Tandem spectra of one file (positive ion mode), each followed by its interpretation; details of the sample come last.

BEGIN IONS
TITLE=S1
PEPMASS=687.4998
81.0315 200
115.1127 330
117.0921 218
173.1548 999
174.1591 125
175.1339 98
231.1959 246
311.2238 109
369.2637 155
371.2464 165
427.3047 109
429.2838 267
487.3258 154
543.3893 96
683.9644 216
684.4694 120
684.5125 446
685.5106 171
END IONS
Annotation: Small ions: 173.1548 C10H21O2+, 117.0921 C6H13O2+, 115.1127 C7H15O+. Formula: undetermined. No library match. RT = 10.9 min

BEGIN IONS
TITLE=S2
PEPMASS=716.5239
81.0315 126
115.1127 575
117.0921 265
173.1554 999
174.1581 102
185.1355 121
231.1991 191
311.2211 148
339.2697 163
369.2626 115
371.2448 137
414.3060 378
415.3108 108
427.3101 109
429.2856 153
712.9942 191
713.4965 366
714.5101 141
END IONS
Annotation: Small ions: 117.0921 C6H13O2+, 115.1127 C7H15O+. Formula: undetermined. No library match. RT = 11.1 min

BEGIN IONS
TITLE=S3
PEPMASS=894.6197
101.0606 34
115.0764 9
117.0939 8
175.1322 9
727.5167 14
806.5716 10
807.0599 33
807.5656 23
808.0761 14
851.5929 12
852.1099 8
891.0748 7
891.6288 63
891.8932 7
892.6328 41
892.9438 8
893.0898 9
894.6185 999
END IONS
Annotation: Small ions: 115.0764 C6H11O2+, 101.0606 C5H9O2+. Formula: undetermined. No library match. RT = 11.2 min

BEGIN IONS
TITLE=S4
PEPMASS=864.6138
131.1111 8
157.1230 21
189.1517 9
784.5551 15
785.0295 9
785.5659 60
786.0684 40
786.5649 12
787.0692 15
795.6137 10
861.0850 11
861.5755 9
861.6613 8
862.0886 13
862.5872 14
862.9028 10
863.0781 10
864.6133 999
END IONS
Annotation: Losses from the precursor: C6H6 to 786.5649. Small ions: 157.1230 C9H17O2+. Formula: undetermined. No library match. RT = 11.6 min

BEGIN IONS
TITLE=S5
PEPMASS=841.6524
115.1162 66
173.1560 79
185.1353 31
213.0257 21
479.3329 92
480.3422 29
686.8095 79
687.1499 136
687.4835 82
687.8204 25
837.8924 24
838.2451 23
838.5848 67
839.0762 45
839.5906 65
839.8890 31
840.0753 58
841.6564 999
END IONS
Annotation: Tentative composition C52H89O8+. This scan alone may not settle the call. RT = 12.2 min

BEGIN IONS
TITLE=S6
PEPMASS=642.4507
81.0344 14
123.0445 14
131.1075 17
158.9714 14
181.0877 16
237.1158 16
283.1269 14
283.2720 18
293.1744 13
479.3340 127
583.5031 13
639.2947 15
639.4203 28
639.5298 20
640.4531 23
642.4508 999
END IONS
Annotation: Small ions: 131.1075 C7H15O2+, 81.0344 C5H5O+. Formula: undetermined. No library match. RT = 12.5 min

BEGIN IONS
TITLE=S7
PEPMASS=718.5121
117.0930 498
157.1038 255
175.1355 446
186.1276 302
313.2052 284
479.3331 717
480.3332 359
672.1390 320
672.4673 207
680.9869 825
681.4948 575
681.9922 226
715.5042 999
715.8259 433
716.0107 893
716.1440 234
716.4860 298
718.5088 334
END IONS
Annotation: Losses from the precursor: C2H6O to 672.4673. Formula: undetermined. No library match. RT = 12.9 min

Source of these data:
Organism: Homo sapiens
Mass spectrometer: maXis
Preparation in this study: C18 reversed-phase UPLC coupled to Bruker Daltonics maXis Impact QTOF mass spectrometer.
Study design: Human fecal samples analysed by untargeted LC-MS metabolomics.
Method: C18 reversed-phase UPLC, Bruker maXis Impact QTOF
Material: feces
Dataset: ONR - Human- QTOF
